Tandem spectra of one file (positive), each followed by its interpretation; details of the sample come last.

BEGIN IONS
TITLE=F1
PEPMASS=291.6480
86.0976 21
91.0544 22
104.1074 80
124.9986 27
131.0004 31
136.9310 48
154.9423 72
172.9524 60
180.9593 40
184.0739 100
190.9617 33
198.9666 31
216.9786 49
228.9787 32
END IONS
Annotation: Fragments with one fitting formula: 91.0544 C7H7+. Possible markers: 91.0544 (benzyl or tropylium). No confident formula. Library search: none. Retention 375 s.

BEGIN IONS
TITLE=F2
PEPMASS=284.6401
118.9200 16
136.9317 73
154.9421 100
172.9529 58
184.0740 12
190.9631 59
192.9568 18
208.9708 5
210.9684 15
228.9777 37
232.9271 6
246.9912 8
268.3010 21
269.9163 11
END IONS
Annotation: Likely inorganic or metal-containing ion. Retention 398 s.

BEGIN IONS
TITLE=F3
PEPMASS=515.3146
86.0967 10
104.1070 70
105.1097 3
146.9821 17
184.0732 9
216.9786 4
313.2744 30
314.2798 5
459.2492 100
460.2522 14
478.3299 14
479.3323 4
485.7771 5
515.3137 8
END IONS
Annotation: Fragments with one fitting formula: 104.1070 C5H14NO+, 86.0967 C5H12N+. Possible markers: 104.1070 (choline). No confident formula. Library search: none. Retention 386 s.

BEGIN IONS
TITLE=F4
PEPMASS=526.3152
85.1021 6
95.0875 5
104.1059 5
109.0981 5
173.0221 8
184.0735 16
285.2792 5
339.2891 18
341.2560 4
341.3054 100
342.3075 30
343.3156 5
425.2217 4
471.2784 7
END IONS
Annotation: Tentatively the lipid LPS 18:0 (C24H48NO9P, [M+H]+). Retention 409 s.
Assigned peaks: m/z 85.1021 C6H13+; m/z 173.0221 C3H10O6P+; m/z 184.0735 C5H15NO4P+; m/z 285.2792 C18H37O2+; m/z 339.2891 C21H39O3+ (loss of C3H10NO6P); m/z 341.3054 C21H41O3+ (loss of C3H8NO6P)

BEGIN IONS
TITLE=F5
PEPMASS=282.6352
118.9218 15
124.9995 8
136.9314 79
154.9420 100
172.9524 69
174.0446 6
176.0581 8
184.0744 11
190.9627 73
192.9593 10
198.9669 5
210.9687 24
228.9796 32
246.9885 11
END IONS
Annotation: Likely inorganic or metal-containing ion. Retention 417 s.

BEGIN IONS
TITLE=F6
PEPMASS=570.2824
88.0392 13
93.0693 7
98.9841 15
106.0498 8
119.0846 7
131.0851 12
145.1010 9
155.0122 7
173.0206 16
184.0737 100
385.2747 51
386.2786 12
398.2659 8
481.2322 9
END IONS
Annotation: Likely the lipid LPS 22:6 (C28H44NO9P, [M+H]+). Retention 368 s.
Assigned peaks: m/z 88.0392 C3H6NO2+; m/z 93.0693 C7H9+; m/z 98.9841 H4O4P+; m/z 106.0498 C3H8NO3+; m/z 131.0851 C10H11+; m/z 145.1010 C11H13+; m/z 173.0206 C3H10O6P+; m/z 184.0737 C5H15NO4P+; m/z 385.2747 C25H37O3+ (loss of C3H8NO6P)

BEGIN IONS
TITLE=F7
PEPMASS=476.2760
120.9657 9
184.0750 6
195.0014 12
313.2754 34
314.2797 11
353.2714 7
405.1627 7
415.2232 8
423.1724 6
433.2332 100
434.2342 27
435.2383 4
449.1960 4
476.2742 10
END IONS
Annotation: Tentatively the lipid LPE 16:0 (C21H44NO7P, [M+Na]+). Retention 383 s.
Assigned peaks: m/z 184.0750 C12H10NO+; m/z 313.2754 C19H37O3+ (loss of C2H7NNaO4P); m/z 415.2232 C19H37NaO6P+ (loss of C2H7NO); m/z 433.2332 C19H39NaO7P+ (loss of C2H5N); m/z 476.2742 precursor

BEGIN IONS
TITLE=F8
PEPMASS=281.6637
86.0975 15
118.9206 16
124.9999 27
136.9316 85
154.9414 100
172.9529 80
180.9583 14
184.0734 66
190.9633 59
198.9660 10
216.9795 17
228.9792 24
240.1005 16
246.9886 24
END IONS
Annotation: Likely inorganic or metal-containing ion. Retention 415 s.

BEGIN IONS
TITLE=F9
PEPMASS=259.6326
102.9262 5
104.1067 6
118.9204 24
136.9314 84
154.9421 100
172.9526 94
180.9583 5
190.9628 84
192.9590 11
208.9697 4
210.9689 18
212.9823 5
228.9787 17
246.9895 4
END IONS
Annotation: Likely inorganic or metal-containing ion. Retention 392 s.

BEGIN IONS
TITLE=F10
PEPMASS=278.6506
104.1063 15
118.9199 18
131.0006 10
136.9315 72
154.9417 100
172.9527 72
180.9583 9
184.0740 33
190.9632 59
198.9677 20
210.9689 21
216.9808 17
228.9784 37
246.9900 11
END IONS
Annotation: Likely inorganic or metal-containing ion. This scan alone may not settle the call. Retention 420 s.

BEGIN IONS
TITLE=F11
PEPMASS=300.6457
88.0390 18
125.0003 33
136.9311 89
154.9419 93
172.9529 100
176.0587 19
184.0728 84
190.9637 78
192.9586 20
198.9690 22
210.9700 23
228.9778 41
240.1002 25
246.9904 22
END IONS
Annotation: Likely inorganic or metal-containing ion. Retention 416 s.

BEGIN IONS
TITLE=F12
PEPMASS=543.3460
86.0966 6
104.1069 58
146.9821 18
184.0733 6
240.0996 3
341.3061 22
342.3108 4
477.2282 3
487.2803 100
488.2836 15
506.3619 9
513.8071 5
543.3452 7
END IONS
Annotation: Fragments with one fitting formula: 104.1069 C5H14NO+, 86.0966 C5H12N+. Possible markers: 104.1069 (choline). No confident formula. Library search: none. Retention 423 s.

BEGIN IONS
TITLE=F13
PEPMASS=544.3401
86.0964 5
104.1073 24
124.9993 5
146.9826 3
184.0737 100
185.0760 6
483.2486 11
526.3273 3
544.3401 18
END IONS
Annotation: Likely the lipid LPC 20:4 (C28H50NO7P, [M+H]+). Retention 374 s.
Assigned peaks: m/z 86.0964 C5H12N+; m/z 104.1073 C5H14NO+; m/z 124.9993 C2H6O4P+; m/z 184.0737 C5H15NO4P+; m/z 544.3401 precursor

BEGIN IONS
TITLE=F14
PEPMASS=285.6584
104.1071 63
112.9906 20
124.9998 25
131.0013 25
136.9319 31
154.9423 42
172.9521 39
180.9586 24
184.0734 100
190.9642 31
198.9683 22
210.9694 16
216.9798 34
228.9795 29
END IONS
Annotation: Likely inorganic or metal-containing ion. This scan alone may not settle the call. Retention 386 s.

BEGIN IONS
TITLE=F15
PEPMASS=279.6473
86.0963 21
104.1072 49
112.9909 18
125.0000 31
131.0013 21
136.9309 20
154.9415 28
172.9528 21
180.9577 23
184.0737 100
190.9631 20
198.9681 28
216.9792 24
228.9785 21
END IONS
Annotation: No confident formula. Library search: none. Retention 373 s.

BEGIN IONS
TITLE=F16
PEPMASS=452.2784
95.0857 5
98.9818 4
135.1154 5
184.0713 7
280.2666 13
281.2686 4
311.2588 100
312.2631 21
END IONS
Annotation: The ion is C21H43NO7P+. This scan alone may not settle the call. Retention 358 s.
Assigned peaks: m/z 95.0857 C7H11+; m/z 311.2588 C19H35O3+ (loss of C2H8NO4P)

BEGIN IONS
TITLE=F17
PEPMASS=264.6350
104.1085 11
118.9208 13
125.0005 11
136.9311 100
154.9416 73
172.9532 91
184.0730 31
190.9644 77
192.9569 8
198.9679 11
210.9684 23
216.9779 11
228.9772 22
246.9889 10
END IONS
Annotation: Likely inorganic or metal-containing ion. Retention 383 s.

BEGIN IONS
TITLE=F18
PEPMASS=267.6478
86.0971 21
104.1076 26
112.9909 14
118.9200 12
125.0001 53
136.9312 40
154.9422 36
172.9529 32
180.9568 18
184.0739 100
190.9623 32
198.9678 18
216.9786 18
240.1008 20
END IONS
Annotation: Likely inorganic or metal-containing ion. This scan alone may not settle the call. Retention 378 s.

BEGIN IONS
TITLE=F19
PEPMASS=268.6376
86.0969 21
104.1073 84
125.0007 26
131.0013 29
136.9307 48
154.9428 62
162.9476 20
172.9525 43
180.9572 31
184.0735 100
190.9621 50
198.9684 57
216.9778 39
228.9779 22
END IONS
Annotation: No confident formula. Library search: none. Retention 392 s.

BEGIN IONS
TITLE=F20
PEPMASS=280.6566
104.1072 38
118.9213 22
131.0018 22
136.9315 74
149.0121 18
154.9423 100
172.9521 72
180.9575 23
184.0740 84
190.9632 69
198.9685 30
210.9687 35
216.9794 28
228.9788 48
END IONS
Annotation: Likely inorganic or metal-containing ion. This scan alone may not settle the call. Retention 397 s.

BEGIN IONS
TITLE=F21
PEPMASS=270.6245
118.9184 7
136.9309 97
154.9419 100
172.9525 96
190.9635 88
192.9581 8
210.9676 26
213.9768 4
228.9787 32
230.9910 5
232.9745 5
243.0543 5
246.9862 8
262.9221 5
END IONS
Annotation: Likely inorganic or metal-containing ion. Retention 373 s.

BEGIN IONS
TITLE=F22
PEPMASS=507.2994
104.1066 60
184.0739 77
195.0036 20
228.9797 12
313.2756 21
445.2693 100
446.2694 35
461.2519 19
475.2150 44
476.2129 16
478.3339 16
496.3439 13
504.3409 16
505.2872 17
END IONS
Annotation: Fragments with one fitting formula: 104.1066 C5H14NO+. Possible markers: 104.1066 (choline). No confident formula. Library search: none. Retention 393 s.

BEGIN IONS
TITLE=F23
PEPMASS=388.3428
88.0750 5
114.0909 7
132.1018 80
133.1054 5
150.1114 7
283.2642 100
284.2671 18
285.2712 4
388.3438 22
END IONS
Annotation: [M+H]+ of C22H45NO4; probably 2-[bis(2-hydroxyethyl)amino]ethyl hexadecanoate, CCCCCCCCCCCCCCCC(=O)OCCN(CCO)CCO or a near isomer. Likely class: Fatty Acyls. Retention 403 s.
Assigned peaks: m/z 88.0750 C4H10NO+; m/z 114.0909 C6H12NO+; m/z 132.1018 C6H14NO2+; m/z 283.2642 C18H35O2+ (loss of C4H11NO2); m/z 388.3438 precursor
Possible structures for C22H45NO4 [M+H]+ (probability): 2-[bis(2-hydroxyethyl)amino]ethyl hexadecanoate, CCCCCCCCCCCCCCCC(=O)OCCN(CCO)CCO (71%); none of these (29%)

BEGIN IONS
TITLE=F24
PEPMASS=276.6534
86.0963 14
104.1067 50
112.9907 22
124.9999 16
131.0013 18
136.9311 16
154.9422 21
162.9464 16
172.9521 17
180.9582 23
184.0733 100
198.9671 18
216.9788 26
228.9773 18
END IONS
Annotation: Likely inorganic or metal-containing ion. This scan alone may not settle the call. Retention 384 s.

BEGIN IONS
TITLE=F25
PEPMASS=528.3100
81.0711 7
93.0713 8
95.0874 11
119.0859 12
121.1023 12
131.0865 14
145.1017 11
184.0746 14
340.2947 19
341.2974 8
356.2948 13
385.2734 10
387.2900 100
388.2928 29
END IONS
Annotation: Best ion formula, uncertain: C27H47NO7P+. Retention 381 s.
Assigned peaks: m/z 119.0859 C9H11+; m/z 121.1023 C9H13+; m/z 131.0865 C10H11+; m/z 145.1017 C11H13+; m/z 356.2948 C24H38NO+ (loss of C3H9O6P); m/z 387.2900 C25H39O3+ (loss of C2H8NO4P)

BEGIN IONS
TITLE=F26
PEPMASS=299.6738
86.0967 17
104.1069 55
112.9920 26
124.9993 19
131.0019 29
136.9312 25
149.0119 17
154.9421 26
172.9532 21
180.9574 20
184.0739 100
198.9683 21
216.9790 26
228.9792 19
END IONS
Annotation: Fragments with one fitting formula: 86.0967 C5H12N+. No confident formula. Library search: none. Retention 422 s.

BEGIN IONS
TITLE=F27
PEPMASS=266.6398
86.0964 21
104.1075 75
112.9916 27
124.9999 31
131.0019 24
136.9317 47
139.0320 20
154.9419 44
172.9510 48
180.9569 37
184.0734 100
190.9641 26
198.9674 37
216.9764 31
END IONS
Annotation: Likely inorganic or metal-containing ion. This scan alone may not settle the call. Retention 360 s.

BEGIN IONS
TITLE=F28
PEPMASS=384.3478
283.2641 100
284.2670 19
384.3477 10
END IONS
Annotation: Best ion formula, uncertain: C23H46NO3+. Retention 428 s.
Assigned peaks: m/z 283.2641 C18H35O2+ (loss of C5H11NO); m/z 384.3477 precursor

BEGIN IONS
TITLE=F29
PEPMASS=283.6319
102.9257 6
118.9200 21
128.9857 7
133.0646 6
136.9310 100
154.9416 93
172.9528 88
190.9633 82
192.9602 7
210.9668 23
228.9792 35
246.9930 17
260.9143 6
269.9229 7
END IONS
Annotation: Likely inorganic or metal-containing ion. Retention 380 s.

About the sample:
Source: Mus musculus
Instrument: impact
Preparation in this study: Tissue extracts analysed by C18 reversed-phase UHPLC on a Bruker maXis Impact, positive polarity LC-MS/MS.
Method: C18 RP-UHPLC positive maXis Impact
Material: cervix
Keywords: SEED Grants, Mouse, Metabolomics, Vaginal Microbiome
